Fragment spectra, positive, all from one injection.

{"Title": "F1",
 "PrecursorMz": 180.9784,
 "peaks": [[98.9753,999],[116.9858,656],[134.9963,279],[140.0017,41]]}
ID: Reads as inorganic or metal-containing ion. Confidence 0.80. tR 812 s.

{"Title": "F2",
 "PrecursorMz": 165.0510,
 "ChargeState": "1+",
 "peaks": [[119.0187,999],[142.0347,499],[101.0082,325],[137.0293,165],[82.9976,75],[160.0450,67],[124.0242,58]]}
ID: Reads as magnesium adduct ion (MgC6H9N2O2+). Confidence 0.76. tR 814 s.

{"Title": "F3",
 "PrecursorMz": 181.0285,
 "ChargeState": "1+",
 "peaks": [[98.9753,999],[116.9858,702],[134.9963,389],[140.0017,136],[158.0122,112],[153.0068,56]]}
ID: Reads as calcium adduct ion (CaC6H9N2O2+). Confidence 0.89. tR 815 s.

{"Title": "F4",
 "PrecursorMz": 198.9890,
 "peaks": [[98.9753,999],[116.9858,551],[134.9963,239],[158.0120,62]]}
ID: Reads as calcium adduct ion (CaC4H8O5Na+). Confidence 0.61. tR 816 s.

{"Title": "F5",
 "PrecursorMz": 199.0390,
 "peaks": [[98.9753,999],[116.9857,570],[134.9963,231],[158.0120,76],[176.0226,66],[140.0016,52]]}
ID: Reads as inorganic or metal-containing ion. Confidence 0.80. tR 817 s.

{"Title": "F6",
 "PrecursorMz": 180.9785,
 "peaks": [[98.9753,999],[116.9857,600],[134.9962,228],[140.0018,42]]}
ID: Reads as inorganic or metal-containing ion. Confidence 0.80. tR 818 s.

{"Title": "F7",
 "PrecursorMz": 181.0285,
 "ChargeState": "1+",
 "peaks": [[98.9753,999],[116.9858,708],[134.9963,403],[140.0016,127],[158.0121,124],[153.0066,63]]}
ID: Reads as calcium adduct ion (CaC6H9N2O2+). Confidence 0.89. tR 820 s.

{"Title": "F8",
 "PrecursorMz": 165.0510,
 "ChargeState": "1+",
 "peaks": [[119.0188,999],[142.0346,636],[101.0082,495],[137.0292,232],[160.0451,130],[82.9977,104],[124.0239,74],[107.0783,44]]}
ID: Reads as magnesium adduct ion (MgC6H9N2O2+). Confidence 0.76. tR 821 s.

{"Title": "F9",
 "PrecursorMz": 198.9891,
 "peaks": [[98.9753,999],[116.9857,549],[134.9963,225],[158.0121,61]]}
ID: Reads as calcium adduct ion (CaC4H8O5Na+). Confidence 0.61. tR 821 s.

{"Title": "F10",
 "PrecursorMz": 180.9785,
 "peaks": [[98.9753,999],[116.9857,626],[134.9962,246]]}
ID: Reads as inorganic or metal-containing ion. Confidence 0.80. tR 823 s.

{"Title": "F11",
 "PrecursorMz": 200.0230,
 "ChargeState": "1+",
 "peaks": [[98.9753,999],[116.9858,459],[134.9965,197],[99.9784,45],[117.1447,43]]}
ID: Reads as inorganic or metal-containing ion. Confidence 0.80. tR 824 s.

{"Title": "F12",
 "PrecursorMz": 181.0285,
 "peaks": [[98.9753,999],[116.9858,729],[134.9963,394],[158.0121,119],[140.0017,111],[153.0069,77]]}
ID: Reads as calcium adduct ion (CaC6H9N2O2+). Confidence 0.89. tR 826 s.

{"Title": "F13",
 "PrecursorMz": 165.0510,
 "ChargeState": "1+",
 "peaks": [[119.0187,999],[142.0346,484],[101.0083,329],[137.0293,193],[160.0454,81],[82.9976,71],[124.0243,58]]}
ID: Reads as magnesium adduct ion (MgC6H9N2O2+). Confidence 0.76. tR 826 s.

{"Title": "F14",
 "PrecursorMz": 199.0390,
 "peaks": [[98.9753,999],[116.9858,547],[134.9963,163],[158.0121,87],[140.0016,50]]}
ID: Reads as inorganic or metal-containing ion. Confidence 0.80. tR 828 s.

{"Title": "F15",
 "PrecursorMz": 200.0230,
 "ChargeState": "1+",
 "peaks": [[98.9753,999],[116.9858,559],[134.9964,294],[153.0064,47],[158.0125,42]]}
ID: Reads as inorganic or metal-containing ion. Confidence 0.80. tR 829 s.

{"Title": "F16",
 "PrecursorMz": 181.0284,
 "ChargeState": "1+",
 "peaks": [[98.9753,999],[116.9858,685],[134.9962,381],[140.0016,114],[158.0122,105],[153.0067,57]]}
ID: Reads as calcium adduct ion (CaC6H9N2O2+). Confidence 0.89. tR 831 s.

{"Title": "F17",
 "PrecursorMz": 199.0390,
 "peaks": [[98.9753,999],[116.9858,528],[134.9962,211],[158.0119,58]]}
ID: Reads as inorganic or metal-containing ion. Confidence 0.80. tR 833 s.

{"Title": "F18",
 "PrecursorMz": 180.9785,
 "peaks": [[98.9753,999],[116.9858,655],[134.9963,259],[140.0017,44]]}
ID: Reads as inorganic or metal-containing ion. Confidence 0.80. tR 833 s.

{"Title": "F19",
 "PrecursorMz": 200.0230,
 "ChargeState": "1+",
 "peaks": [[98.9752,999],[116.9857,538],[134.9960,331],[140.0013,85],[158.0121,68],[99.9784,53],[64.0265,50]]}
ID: Reads as inorganic or metal-containing ion. Confidence 0.80. tR 834 s.

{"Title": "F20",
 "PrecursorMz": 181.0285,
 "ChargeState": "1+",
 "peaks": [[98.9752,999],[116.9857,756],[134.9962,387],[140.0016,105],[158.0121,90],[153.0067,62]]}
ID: Reads as calcium adduct ion (CaC6H9N2O2+). Confidence 0.89. tR 836 s.

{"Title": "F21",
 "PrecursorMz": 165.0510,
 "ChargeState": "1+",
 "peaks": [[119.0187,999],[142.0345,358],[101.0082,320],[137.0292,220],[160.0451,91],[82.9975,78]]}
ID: Reads as magnesium adduct ion (MgC6H9N2O2+). Confidence 0.76. tR 837 s.

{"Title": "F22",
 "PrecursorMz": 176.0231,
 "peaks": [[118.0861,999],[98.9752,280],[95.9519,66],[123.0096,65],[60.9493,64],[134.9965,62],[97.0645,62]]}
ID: Fragments with one fitting formula: 97.0645 C6H9O+. tR 837 s.

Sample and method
Instrument: Thermo Fusion
Material: metabolite standards
Method: positive ion mode
Run type: standard
Dataset: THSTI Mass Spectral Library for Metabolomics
